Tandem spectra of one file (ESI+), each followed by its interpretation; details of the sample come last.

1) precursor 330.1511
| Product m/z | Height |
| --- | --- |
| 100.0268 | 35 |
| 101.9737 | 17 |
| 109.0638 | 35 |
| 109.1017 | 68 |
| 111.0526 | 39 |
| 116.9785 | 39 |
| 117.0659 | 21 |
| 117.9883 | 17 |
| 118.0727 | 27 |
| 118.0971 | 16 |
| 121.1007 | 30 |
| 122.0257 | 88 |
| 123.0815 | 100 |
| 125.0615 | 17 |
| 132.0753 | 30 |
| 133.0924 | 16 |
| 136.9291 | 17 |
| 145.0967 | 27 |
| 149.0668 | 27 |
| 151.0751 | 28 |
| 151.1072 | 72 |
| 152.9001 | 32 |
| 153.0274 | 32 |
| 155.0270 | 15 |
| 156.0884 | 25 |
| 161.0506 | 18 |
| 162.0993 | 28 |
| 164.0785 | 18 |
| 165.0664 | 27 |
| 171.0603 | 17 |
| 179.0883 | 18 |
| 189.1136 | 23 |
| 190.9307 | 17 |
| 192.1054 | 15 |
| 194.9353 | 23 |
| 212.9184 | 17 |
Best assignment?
Small ions: 151.1072 C5H15N2O3+, 121.1007 C9H13+, 118.0971 C4H12N3O+, 109.1017 C8H13+. No formula scored well. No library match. Elutes at 14.1 min.

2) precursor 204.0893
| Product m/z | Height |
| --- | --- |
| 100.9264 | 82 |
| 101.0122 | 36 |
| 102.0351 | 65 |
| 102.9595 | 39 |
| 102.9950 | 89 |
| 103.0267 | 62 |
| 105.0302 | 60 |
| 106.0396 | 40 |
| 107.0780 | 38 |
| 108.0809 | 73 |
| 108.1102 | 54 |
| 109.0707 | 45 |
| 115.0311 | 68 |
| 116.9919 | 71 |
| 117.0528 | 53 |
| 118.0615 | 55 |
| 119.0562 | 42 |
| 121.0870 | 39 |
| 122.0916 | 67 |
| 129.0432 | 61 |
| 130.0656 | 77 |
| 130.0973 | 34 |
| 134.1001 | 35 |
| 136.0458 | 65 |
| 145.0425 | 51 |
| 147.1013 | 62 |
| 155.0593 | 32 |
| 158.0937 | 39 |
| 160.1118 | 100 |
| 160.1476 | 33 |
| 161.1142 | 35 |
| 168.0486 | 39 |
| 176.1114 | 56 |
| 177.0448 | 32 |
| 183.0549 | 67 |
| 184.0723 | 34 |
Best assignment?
Small ions: 130.0656 C9H8N+, 108.0809 C7H10N+, 106.0396 C5H4N3+. Often a marker: 130.0656 (indole methylene); isomers are possible. No formula scored well. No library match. Elutes at 13.5 min.

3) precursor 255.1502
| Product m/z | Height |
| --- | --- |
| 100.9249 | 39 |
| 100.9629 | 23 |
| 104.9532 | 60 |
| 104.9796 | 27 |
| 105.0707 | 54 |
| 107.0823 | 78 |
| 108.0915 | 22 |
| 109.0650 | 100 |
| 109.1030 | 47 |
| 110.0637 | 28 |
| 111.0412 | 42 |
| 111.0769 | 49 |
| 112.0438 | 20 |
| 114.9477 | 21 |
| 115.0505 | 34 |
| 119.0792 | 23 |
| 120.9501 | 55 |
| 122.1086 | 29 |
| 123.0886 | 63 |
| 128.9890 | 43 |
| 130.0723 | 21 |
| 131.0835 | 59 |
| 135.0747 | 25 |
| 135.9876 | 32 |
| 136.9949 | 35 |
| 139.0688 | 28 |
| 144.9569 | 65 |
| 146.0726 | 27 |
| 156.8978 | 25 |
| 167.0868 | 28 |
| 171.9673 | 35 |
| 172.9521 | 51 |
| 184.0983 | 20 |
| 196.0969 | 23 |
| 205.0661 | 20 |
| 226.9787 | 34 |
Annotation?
Small ions: 109.0650 C7H9O+. No formula scored well. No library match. Elutes at 15.2 min.

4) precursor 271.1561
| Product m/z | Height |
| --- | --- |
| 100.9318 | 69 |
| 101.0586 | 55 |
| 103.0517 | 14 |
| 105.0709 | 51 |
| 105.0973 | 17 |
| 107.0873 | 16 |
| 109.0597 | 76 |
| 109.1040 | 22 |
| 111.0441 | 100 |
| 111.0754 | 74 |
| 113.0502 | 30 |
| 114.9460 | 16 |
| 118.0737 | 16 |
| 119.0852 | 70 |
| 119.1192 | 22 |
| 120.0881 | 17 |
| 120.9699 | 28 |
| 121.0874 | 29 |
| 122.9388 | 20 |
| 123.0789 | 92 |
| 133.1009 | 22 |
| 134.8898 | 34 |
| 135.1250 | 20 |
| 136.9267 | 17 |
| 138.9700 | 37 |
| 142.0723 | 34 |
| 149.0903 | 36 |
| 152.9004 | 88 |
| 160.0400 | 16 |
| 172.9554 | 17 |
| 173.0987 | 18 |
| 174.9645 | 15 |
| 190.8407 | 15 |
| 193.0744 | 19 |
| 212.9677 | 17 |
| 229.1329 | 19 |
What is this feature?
Precursor loses C6H10O5 to 109.1040. Small ions: 133.1009 C10H13+, 119.0852 C9H11+. No formula scored well. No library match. Elutes at 14.8 min.

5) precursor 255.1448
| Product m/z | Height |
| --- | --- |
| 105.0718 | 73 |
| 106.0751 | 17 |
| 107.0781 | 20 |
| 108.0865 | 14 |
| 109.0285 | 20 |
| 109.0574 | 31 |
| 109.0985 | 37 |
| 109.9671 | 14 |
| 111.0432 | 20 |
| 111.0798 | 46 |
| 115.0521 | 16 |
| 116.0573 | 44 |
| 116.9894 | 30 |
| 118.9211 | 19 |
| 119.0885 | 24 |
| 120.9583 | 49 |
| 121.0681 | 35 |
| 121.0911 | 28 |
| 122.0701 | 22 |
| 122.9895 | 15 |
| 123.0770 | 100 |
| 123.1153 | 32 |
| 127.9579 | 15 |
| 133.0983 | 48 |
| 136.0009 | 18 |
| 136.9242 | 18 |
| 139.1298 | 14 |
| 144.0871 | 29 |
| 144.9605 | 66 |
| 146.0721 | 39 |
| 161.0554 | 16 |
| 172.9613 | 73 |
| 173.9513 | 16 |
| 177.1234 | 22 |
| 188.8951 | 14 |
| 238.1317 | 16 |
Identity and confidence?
No formula scored well. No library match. Elutes at 15.9 min.

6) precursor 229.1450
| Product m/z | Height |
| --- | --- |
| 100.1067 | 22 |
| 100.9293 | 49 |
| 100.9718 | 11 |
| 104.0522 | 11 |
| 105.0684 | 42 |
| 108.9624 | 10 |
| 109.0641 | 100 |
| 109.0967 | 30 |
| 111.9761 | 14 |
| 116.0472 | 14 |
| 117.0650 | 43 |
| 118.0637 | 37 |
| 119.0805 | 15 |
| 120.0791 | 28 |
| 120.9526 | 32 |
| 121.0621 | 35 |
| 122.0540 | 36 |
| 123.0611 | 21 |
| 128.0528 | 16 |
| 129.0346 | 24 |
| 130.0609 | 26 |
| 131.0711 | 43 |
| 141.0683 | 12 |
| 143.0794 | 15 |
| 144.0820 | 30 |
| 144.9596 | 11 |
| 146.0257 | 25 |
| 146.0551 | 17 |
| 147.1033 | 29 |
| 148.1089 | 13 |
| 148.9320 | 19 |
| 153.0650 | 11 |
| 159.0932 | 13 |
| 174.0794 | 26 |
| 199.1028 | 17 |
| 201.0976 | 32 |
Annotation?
No formula scored well. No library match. Elutes at 15.1 min.

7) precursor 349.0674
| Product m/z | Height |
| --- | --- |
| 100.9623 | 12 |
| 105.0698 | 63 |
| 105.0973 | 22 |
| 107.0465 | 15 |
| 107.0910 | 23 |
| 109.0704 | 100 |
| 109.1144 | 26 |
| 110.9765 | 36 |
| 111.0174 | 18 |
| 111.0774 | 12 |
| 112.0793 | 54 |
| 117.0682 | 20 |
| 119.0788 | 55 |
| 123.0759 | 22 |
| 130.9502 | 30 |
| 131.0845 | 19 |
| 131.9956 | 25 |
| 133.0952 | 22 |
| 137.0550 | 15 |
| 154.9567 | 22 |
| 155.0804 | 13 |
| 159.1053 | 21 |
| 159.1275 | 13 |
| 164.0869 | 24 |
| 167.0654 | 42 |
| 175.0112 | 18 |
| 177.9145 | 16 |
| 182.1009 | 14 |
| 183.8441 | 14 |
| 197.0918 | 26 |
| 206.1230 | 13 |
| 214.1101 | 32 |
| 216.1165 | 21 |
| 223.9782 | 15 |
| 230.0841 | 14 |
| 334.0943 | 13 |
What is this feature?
Small ions: 131.0845 C10H11+, 105.0698 C8H9+. No formula scored well. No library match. Elutes at 16.3 min.

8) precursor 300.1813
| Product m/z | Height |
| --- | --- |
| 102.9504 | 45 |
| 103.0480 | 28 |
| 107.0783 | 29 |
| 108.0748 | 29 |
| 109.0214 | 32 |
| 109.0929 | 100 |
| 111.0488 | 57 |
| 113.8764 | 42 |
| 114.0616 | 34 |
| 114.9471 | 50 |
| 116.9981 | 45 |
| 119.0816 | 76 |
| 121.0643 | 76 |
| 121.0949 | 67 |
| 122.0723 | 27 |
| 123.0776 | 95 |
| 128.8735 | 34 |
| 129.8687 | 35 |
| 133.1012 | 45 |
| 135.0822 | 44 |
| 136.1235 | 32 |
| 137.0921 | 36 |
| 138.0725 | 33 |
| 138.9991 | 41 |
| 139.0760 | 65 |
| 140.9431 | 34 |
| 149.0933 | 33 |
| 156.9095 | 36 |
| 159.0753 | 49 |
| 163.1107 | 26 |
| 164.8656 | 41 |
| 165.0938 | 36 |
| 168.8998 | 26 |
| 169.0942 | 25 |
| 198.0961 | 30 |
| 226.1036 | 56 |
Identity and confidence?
Small ions: 133.1012 C10H13+. No formula scored well. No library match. Elutes at 14.0 min.

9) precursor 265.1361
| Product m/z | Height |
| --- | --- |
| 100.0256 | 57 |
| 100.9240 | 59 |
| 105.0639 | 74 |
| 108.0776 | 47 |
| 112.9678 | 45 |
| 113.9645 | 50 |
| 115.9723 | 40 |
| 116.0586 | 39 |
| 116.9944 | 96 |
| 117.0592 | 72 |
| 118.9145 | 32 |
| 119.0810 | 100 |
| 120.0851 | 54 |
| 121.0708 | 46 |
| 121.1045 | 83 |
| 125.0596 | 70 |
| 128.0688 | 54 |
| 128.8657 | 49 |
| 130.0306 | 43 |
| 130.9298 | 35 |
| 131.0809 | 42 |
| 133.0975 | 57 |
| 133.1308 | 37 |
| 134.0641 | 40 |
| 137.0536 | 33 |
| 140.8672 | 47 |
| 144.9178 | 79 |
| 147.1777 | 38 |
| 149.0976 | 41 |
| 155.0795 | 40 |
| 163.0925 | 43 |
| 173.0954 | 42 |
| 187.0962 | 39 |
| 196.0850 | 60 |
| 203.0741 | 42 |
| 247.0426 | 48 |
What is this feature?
No formula scored well. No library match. Elutes at 13.6 min.

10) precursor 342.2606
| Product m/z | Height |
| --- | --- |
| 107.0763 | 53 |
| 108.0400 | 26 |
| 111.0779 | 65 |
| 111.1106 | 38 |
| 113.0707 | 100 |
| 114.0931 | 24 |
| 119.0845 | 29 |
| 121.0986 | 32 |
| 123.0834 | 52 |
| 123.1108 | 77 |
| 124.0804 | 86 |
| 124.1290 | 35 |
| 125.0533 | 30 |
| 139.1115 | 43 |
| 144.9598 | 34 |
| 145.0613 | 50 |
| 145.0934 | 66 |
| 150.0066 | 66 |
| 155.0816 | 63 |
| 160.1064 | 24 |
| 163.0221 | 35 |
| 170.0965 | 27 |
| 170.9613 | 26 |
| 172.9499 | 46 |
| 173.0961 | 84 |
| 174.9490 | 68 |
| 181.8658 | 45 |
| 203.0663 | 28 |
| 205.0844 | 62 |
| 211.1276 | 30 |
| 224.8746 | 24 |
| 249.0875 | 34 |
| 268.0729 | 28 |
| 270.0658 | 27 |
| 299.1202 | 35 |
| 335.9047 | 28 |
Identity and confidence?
Small ions: 119.0845 C9H11+, 113.0707 C5H9N2O+. No formula scored well. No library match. Elutes at 15.4 min.

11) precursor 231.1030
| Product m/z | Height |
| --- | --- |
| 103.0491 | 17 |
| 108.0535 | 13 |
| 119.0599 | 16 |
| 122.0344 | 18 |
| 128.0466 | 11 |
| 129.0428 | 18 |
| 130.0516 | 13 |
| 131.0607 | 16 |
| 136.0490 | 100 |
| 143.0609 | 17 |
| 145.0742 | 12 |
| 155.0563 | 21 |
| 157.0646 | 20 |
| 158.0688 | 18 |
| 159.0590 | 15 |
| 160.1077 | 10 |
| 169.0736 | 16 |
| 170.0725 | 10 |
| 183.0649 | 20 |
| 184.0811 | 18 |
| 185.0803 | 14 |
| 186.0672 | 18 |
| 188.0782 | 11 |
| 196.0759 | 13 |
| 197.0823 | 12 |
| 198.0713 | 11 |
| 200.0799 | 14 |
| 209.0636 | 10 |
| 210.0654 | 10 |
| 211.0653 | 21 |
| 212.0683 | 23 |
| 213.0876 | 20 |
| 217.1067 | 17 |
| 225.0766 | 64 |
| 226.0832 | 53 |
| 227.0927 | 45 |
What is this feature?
No formula scored well. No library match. Elutes at 15.7 min.

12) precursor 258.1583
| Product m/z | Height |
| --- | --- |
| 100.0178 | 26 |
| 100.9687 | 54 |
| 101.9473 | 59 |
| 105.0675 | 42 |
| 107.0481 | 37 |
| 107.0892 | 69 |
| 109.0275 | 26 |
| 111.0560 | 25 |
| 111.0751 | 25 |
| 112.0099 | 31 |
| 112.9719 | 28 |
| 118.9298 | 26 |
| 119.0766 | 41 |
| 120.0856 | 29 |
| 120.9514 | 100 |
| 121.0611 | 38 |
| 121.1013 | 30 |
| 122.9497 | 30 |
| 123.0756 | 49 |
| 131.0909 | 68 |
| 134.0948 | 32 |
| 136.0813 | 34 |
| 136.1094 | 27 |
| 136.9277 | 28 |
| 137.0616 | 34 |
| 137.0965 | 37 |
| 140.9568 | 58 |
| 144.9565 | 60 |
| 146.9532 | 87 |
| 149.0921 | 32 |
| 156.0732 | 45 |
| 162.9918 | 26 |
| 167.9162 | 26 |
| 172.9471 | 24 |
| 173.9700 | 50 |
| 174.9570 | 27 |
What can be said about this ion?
Small ions: 137.0965 C9H13O+, 121.1013 C9H13+. No formula scored well. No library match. Elutes at 13.2 min.

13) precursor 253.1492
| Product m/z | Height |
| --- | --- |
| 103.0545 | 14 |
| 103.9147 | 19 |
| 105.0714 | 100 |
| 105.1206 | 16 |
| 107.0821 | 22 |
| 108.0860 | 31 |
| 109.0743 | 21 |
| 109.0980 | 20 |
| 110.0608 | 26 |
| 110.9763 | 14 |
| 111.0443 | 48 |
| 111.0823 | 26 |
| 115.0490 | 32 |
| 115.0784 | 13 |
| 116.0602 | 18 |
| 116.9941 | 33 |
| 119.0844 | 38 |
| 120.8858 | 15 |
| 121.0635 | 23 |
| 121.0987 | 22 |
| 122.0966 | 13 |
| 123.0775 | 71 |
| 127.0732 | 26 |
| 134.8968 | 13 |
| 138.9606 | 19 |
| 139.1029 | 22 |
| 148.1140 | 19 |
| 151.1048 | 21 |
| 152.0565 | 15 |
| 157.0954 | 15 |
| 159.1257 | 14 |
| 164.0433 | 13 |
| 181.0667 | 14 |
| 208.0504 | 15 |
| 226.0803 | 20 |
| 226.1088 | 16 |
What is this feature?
Small ions: 122.0966 C8H12N+. No formula scored well. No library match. Elutes at 14.9 min.

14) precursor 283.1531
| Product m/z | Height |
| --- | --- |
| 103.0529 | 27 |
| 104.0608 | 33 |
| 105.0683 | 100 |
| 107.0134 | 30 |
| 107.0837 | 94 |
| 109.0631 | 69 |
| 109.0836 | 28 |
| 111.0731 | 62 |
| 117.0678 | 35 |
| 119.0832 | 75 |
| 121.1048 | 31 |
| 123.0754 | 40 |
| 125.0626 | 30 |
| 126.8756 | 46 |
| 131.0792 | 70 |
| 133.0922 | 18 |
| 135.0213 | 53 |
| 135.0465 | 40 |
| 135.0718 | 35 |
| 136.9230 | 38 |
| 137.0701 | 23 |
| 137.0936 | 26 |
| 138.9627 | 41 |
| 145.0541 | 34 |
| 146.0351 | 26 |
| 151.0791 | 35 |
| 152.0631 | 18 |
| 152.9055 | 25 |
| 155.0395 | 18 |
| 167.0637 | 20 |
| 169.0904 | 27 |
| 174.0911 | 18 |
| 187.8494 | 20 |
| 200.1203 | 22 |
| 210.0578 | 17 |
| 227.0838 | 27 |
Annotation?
Tentative composition C15H23O5+. Some main peaks are unassigned, so the spectrum may be mixed. Elutes at 13.5 min.

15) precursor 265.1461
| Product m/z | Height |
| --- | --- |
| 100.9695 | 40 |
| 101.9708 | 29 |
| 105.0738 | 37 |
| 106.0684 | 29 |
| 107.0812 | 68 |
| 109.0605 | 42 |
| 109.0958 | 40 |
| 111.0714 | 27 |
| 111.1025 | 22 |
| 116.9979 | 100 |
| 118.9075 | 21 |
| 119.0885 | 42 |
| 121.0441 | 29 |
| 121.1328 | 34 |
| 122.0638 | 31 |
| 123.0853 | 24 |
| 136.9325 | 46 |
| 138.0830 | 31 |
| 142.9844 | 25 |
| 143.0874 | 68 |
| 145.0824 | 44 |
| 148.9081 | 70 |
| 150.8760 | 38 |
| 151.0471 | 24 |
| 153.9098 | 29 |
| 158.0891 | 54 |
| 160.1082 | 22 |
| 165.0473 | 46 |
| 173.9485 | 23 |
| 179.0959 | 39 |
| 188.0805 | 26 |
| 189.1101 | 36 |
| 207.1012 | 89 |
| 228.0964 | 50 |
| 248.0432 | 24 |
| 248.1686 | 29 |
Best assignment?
Precursor loses C6H10O4 to 119.0885. Small ions: 107.0812 C3H11N2O2+. No formula scored well. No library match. Elutes at 14.8 min.

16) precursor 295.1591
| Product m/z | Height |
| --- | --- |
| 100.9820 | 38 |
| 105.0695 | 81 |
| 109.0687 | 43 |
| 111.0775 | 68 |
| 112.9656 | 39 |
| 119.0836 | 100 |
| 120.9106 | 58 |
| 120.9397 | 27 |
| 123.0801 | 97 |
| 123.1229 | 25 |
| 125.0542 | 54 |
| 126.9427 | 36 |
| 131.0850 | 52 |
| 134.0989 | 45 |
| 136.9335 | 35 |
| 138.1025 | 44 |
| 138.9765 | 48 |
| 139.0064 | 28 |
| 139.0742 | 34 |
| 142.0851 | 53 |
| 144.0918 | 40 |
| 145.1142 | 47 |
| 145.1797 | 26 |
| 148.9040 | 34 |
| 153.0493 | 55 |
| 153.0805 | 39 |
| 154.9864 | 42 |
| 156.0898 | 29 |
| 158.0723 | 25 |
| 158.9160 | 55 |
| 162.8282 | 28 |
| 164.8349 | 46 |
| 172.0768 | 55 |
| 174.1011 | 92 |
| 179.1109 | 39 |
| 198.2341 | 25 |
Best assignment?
No formula scored well. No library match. Elutes at 15.0 min.

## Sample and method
Listed for the study as a whole: rat, mouse
MS platform: 6530 QTOF/MS
Preparation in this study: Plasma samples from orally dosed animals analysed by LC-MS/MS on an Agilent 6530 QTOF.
Sample metadata: material: plasma
Title: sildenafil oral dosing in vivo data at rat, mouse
